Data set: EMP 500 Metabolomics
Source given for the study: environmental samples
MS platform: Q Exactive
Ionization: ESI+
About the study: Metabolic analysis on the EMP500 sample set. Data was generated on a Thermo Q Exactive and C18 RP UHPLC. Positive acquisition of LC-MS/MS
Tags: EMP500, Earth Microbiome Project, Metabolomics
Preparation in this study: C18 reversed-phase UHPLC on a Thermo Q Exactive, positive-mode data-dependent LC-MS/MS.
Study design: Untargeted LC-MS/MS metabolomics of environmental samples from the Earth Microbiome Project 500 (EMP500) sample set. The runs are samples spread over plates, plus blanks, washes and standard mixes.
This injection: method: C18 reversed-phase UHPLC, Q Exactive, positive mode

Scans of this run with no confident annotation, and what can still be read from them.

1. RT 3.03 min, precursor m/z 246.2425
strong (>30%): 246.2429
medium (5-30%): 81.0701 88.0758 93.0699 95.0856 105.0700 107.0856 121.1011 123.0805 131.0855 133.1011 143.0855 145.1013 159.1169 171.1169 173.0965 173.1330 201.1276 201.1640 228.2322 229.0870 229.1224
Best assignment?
Best ion formula, uncertain: C14H32NO2+.

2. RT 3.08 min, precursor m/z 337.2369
strong (>30%): 81.0701 [C6H9+] 85.0649 [C5H9O+] 93.0700 [C7H9+] 95.0856 [C7H11+] 107.0857 [C8H11+] 109.1013 [C8H13+] 119.0857 [C9H11+] 121.1013 133.1013 135.1169 137.0962 [C9H13O+] 145.1013 147.1170 155.1069 [C9H15O2+] 159.1170 173.1327 255.1747 [C18H23O+ (loss of C2H10O3)] 273.1849 [C18H25O2+ (loss of C2H8O2)] 301.1795 301.2160 [C20H29O2+ (loss of 2 H2O)] 319.1902 319.2269 [C20H31O3+ (loss of H2O)]
Which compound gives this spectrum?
The ion is C20H33O4+.
Structure candidates for C20H32O4 [M+H]+, most likely first: CC1(C(=O)O)CCCC2(C)C3CCC4CC3(CCC12)CC4(O)CO 0.06; Dihydroflexibilide, CC1=CCCC(C)(O)C2CC(CCC3(C)OC3CC1)C(C)C(=O)O2 0.06; none of these 0.88

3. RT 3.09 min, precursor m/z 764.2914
strong (>30%): 137.0599 [C8H9O2+]
medium (5-30%): 163.0756 [C10H11O2+] 175.0756 [C11H11O2+] 187.0757 [C12H11O2+] 191.0705 [C11H11O3+] 271.0965 [C16H15O4+] 309.1116 [C19H17O4+] 433.1656 [C26H25O6+] 491.1706 [C28H27O8+] 653.2402 [C38H37O10+]
weak (<5%): 138.0633 151.0393 [C8H7O3+] 151.0756 [C9H11O2+] 203.0702 [C12H11O3+] 233.0811 [C13H13O4+] 259.0961 [C15H15O4+] 273.1132 277.0854 297.1120 [C18H17O4+] 445.1647 [C27H25O6+] 509.1813 [C28H29O9+] 529.1854
Which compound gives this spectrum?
Tentatively COc1cc(CC2COC(=O)C2(O)Cc2cc(OC)c(O)c(-c3cc(CC4COC(=O)C4(O)Cc4ccc(O)c(OC)c4)cc(OC)c3O)c2)ccc1O or a related isomer (C40H42O14, [M+NH4]+). Likely class: Furanoid lignans.

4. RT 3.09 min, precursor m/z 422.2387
strong (>30%): 69.0339 [C4H5O+] 155.0706 [C8H11O3+]
medium (5-30%): 81.0701 [C6H9+] 87.0442 [C4H7O2+] 93.0699 [C7H9+] 95.0492 [C6H7O+] 95.0857 [C7H11+] 99.0442 [C5H7O2+] 101.0598 [C5H9O2+] 107.0856 [C8H11+] 109.0651 [C7H9O+] 109.1014 [C8H13+] 119.0706 [C5H11O3+] 119.0855 [C9H11+] 121.1013 133.1014 137.0598 [C8H9O2+] 145.1014 149.0964 [C10H13O+] 173.0813 [C8H13O4+] 205.1076 [C9H17O5+] 291.1423
Identity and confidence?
Best ion formula, uncertain: C19H36NO9+.

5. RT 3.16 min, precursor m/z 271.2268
strong (>30%): 55.0548 [C4H7+] 67.0546 [C5H7+] 69.0703 [C5H9+] 81.0701 [C6H9+] 83.0857 [C6H11+] 93.0700 [C7H9+] 95.0857 [C7H11+] 97.1013 [C7H13+] 105.0700 [C8H9+] 107.0856 [C8H11+] 109.1014 [C8H13+] 119.0857 [C9H11+] 121.1013 123.1170 133.1013 135.1170 147.1170 161.1327 217.1956 [C16H25+ (loss of 3 H2O)] 225.1640 235.2060 [C16H27O+ (loss of 2 H2O)] 253.1951
What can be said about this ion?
The ion is C16H31O3+. Likely class: Fatty Acyls.

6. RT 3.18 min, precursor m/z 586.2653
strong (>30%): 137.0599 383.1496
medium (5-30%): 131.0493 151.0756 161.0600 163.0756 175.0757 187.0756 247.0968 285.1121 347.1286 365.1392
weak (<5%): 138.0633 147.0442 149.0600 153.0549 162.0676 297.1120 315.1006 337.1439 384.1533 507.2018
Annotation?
Candidate ion formulas, none certain: C31H40NO10+ 0.63. Assuming C31H40NO10+: fragment formulas: 507.2018 C29H31O8+, 383.1496 C22H23O6+, 365.1392 C22H21O5+, 347.1286 C22H19O4+, 285.1121 C17H17O4+, 247.0968 C14H15O4+, 187.0756 C12H11O2+, 175.0757 C11H11O2+, 163.0756 C10H11O2+, 161.0600 C10H9O2+, 151.0756 C9H11O2+, 137.0599 C8H9O2+, 131.0493 C9H7O+.

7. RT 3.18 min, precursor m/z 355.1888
strong (>30%): 337.1772 [C20H26NaO3+ (loss of H2O)] 355.1891 [C20H28NaO4+ precursor]
medium (5-30%): 81.0702 [C6H9+] 93.0700 [C7H9+] 95.0856 [C7H11+] 107.0857 [C8H11+] 109.1013 [C8H13+] 121.1014 131.0859 133.1014 135.1169 137.0599 [C8H9O2+] 145.1015 147.1171 159.1171 173.1329 261.2215 273.1855 [C18H25O2+ (loss of C2H3NaO2)] 291.1958 [C18H27O3+ (loss of C2HNaO)] 297.1849 [C20H25O2+ (loss of H3NaO2)] 319.1909 [C19H27O4+ (loss of CHNa)] 338.1800
What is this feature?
Likely formula C20H28O4 ([M+Na]+, ion C20H28NaO4+).

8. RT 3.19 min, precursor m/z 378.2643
strong (>30%): 269.1902 [C19H25O+] 297.1847 [C20H25O2+ (loss of C2H11NO2)] 315.1956 [C20H27O3+ (loss of C2H9NO)]
medium (5-30%): 69.0339 [C4H5O+] 81.0701 [C6H9+] 93.0700 [C7H9+] 95.0857 [C7H11+] 107.0857 [C8H11+] 109.1015 [C8H13+] 119.0858 [C9H11+] 121.1012 125.0961 [C8H13O+] 131.0857 133.1011 145.1015 157.1017 [C12H13+] 171.1167 [C13H15+] 195.1172 [C15H15+] 211.1487 251.1798 [C19H23+] 298.1878 316.1984
What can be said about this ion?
Likely formula C22H32O4 ([M+NH4]+, ion C22H36NO4+). Likely class: Prenol lipids.

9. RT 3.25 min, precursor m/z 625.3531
strong (>30%): 185.0963 [C13H13O+] 313.1794 [C20H25O3+]
medium (5-30%): 81.0701 [C6H9+] 95.0857 [C7H11+] 107.0855 [C8H11+] 133.1012 137.0599 [C8H9O2+] 147.0443 [C9H7O2+] 151.0392 [C8H7O3+] 179.0707 [C10H11O3+] 197.0965 [C14H13O+] 211.1132 267.1750 [C19H23O+] 314.1837 447.3485
weak (<5%): 93.0700 [C7H9+] 109.1015 [C8H13+] 121.1009 131.0854 145.0653 163.0756 [C10H11O2+] 175.0757 [C11H11O2+]
Identity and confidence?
Best ion formula, uncertain: C40H49O6+. This ion alone may not settle the call.

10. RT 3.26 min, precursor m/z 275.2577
strong (>30%): 69.0703 [C5H9+] 81.0701 [C6H9+] 83.0857 [C6H11+] 95.0856 [C7H11+] 97.1013 [C7H13+] 109.1013 [C8H13+] 121.1013 229.1953
medium (5-30%): 55.0548 [C4H7+] 67.0546 [C5H7+] 105.0700 107.0856 [C8H11+] 119.0857 123.1169 133.1013 145.1014 147.0807 147.1170 159.1171 173.1327 229.1598 257.1904
What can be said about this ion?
Likely formula C16H34O3 ([M+H]+, ion C16H35O3+).

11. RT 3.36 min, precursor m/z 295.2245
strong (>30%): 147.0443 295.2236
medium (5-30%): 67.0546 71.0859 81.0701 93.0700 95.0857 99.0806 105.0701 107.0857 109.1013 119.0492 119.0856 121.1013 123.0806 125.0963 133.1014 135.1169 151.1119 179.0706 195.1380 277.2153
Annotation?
Small ions: 99.0806 C6H11O+, 95.0857 C7H11+, 93.0700 C7H9+, 81.0701 C6H9+, 71.0859 C5H11+, 67.0546 C5H7+. Candidate ion formulas, none certain: C16H32NaO3+ 0.14.

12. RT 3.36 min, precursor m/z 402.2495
strong (>30%): 107.0856 [C8H11+] 167.1070 [C10H15O2+]
medium (5-30%): 81.0701 [C6H9+] 85.0650 [C5H9O+] 93.0700 [C7H9+] 95.0857 [C7H11+] 99.0442 [C5H7O2+] 105.0701 [C8H9+] 109.0650 [C7H9O+] 109.1012 [C8H13+] 119.0858 [C9H11+] 121.1014 123.0806 [C8H11O+] 125.0964 [C8H13O+] 133.1014 145.1013 149.0963 [C10H13O+] 151.1122 [C10H15O+] 159.1170 253.1792 [C15H25O3+] 317.2112 335.2217
What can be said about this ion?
Best ion formula, uncertain: C20H36NO7+. This ion alone may not settle the call.

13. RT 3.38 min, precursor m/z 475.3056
strong (>30%): 81.0701 [C6H9+] 95.0857 [C7H11+] 99.0806 [C6H11O+] 107.0856 [C8H11+] 109.1014 [C8H13+] 137.0963 [C9H13O+] 155.1069 [C9H15O2+] 189.0913 [C12H13O2+] 201.1277 [C14H17O+] 357.2431 [C23H33O3+] 397.2744 [C26H37O3+ (loss of C2H6O3)] 439.2849 [C28H39O4+ (loss of 2 H2O)]
medium (5-30%): 93.0701 [C7H9+] 95.0493 [C6H7O+] 119.0857 [C9H11+] 121.1013 133.1014 137.0600 [C8H9O2+] 145.1015 203.1434 [C14H19O+] 229.1589 [C16H21O+] 339.2329 [C23H31O2+]
What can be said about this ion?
Likely formula C28H42O6 ([M+H]+, ion C28H43O6+).
Structure candidates for C28H42O6 [M+H]+, most likely first: Ambruticin, CCC1OC(C(C)=CC(C)C=CC2C(C)C2C=CC2OC(CC(=O)O)CC(O)C2O)CC=C1C 0.25; none of these 0.75

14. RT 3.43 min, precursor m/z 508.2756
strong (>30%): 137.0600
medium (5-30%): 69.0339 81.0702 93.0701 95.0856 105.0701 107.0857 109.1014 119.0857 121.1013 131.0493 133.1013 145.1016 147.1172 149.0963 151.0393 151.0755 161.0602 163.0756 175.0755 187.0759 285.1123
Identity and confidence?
Candidate ion formulas, none certain: C23H42NO11+ 0.88. Top candidate: [M+NH4]+ of C23H38O11. Assuming C23H42NO11+: assigned ions: 187.0759 C12H11O2+, 175.0755 C11H11O2+, 163.0756 C10H11O2+, 161.0602 C10H9O2+, 151.0755 C9H11O2+, 151.0393 C8H7O3+, 149.0963 C10H13O+, 137.0600 C8H9O2+, 131.0493 C9H7O+, 119.0857 C9H11+, 109.1014 C8H13+, 107.0857 C8H11+, 105.0701 C8H9+, 95.0856 C7H11+, 93.0701 C7H9+, 81.0702 C6H9+, 69.0339 C4H5O+.

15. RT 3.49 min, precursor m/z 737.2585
strong (>30%): 137.0600 [C8H9O2+] 159.0418 [C8H8NaO2+] 373.1987 [C20H30NaO5+] 380.1247 737.2595 [C40H42NaO12+ precursor]
medium (5-30%): 81.0702 [C6H9+] 93.0700 [C7H9+] 95.0493 [C6H7O+] 95.0856 [C7H11+] 99.0446 [C5H7O2+] 107.0857 [C8H11+] 109.1014 [C8H13+] 119.0857 [C9H11+] 121.1014 133.1014 135.0807 [C9H11O+] 145.1018 147.0443 [C9H7O2+] 151.0390 [C8H7O3+] 151.0758 [C9H11O2+] 167.1069 [C10H15O2+] 447.3463
Which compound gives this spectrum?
Best ion formula, uncertain: C40H42NaO12+. This ion alone may not settle the call.

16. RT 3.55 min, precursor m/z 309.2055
strong (>30%): 67.0546 [C5H7+] 69.0702 [C5H9+] 71.0859 [C5H11+] 79.0544 [C6H7+] 81.0701 [C6H9+] 93.0700 [C7H9+] 95.0856 [C7H11+] 97.1013 [C7H13+] 99.0805 [C6H11O+] 107.0856 [C8H11+] 109.1013 [C8H13+] 121.1013 125.0962 [C8H13O+] 133.1013 135.1169 147.1169 151.1119 [C10H15O+] 161.1327 [C12H17+] 277.2160
medium (5-30%): 113.0962 [C7H13O+] 119.0856 [C9H11+] 163.1119 [C11H15O+]
What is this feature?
The ion is C18H29O4+. A better scan would help confirm this.

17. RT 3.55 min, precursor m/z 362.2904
strong (>30%): 109.1013 [C8H13+] 125.0963 [C8H13O+] 155.1068 [C9H15O2+] 173.1175 187.1331 [C10H19O3+] 277.2161 [C18H29O2+ (loss of CH11NO3)]
medium (5-30%): 67.0546 [C5H7+] 71.0859 [C5H11+] 81.0701 [C6H9+] 83.0857 [C6H11+] 93.0700 [C7H9+] 95.0856 [C7H11+] 97.1013 [C7H13+] 99.0805 [C6H11O+] 107.0856 [C8H11+] 121.1013 135.1170 149.1327 [C11H17+] 159.1171 195.1381 [C12H19O2+] 203.1279 [C10H19O4+] 309.2422 [C19H33O3+ (loss of 2 H2O + NH3)]
Identity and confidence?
Likely formula C19H36O5 ([M+NH4]+, ion C19H40NO5+). Likely class: Fatty Acyls.

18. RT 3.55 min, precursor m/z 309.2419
strong (>30%): 67.0546 [C5H7+] 69.0702 [C5H9+] 71.0859 [C5H11+] 79.0545 [C6H7+] 81.0701 [C6H9+] 83.0857 [C6H11+] 93.0700 [C7H9+] 95.0856 [C7H11+] 97.1013 [C7H13+] 99.0805 [C6H11O+] 107.0856 [C8H11+] 109.1013 [C8H13+] 121.1012 125.0962 [C8H13O+] 135.1169 147.1170 151.1119 [C10H15O+] 277.2159 [C18H29O2+ (loss of CH4O)]
medium (5-30%): 105.0700 [C8H9+] 113.0962 [C7H13O+] 133.1013 161.1326 [C12H17+]
Identity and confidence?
A weak lead: FA 18:3;O methyl ester, C19H32O3, [M+H]+.

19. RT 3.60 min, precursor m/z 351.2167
strong (>30%): 107.0856 [C8H11+] 167.1068 [C10H15O2+] 287.2002 [C19H27O2+ (loss of CH2O2 + H2O)]
medium (5-30%): 95.0855 [C7H11+] 121.1013 139.1118 [C9H15O+] 147.1169 149.0962 [C10H13O+] 241.1952 [C18H25+] 269.1899 [C19H25O+ (loss of CH6O4)] 271.2054 [C19H27O+ (loss of CH4O4)] 288.2034 299.2003 305.2111 [C19H29O3+ (loss of CH2O2)] 315.1953 [C20H27O3+ (loss of 2 H2O)] 333.2059 [C20H29O4+ (loss of H2O)] 351.2169 [C20H31O5+ precursor]
weak (<5%): 145.1013 159.1170 168.1103 199.1485 [C15H19+] 317.2105
Which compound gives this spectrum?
The ion is C20H31O5+. A better scan would help confirm this.

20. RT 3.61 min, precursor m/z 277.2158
strong (>30%): 81.0700 [C6H9+] 93.0699 [C7H9+] 95.0856 [C7H11+] 107.0855 [C8H11+] 119.0856 [C9H11+] 121.1012 133.1012 135.1169 231.1745 [C16H23O+ (loss of C2H6O)] 277.2161 [C18H29O2+ precursor]
medium (5-30%): 67.0546 [C5H7+] 69.0702 [C5H9+] 79.0544 [C6H7+] 105.0700 [C8H9+] 109.1012 [C8H13+] 123.0804 [C8H11O+] 147.1169 149.1326 [C11H17+] 161.1326 [C12H17+] 217.1949 [C16H25+ (loss of C2H4O2)] 259.1694 259.2056 [C18H27O+ (loss of H2O)]
Which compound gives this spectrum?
The ion is C18H29O2+. A better scan would help confirm this.

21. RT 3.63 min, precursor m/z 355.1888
strong (>30%): 355.1893 [C20H28NaO4+ precursor]
medium (5-30%): 81.0700 [C6H9+] 85.0649 [C5H9O+] 93.0700 [C7H9+] 95.0856 [C7H11+] 105.0699 [C8H9+] 107.0856 [C8H11+] 109.1012 [C8H13+] 119.0856 [C9H11+] 121.1013 123.1168 133.1012 135.1169 137.0599 [C8H9O2+] 145.1013 147.1170 151.1115 [C10H15O+] 159.1168 169.1008 [C13H13+] 301.2161 319.2271 337.1760 [C20H26NaO3+ (loss of H2O)]
Identity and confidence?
Best ion formula, uncertain: C20H28NaO4+.

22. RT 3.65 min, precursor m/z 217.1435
strong (>30%): 97.1012 [C7H13+] 125.0962 [C8H13O+ (loss of C3H8O3)] 203.1278 [C10H19O4+ (loss of CH2)]
medium (5-30%): 55.0547 [C4H7+] 67.0546 [C5H7+] 69.0338 [C4H5O+] 79.0544 [C6H7+] 83.0857 [C6H11+] 93.0699 [C7H9+] 107.0856 [C8H11+] 135.0804 [C9H11O+ (loss of C2H10O3)] 153.0911 [C9H13O2+ (loss of C2H8O2)] 157.1224 [C9H17O2+ (*CCCCCCCC(=O)OC)]
weak (<5%): 69.0702 81.0700 [C6H9+] 111.0805 126.0996 171.1016 185.1172
Which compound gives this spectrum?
Likely Dimethyl azelate, COC(=O)CCCCCCCC(=O)OC (C11H20O4, [M+H]+). Likely class: Fatty Acyls.
Structure candidates for C11H20O4 [M+H]+, most likely first: Dimethyl azelate, COC(=O)CCCCCCCC(=O)OC 0.71; 10-Methoxy-10-oxodecanoic acid, COC(=O)CCCCCCCCC(=O)O 0.04; none of these 0.25
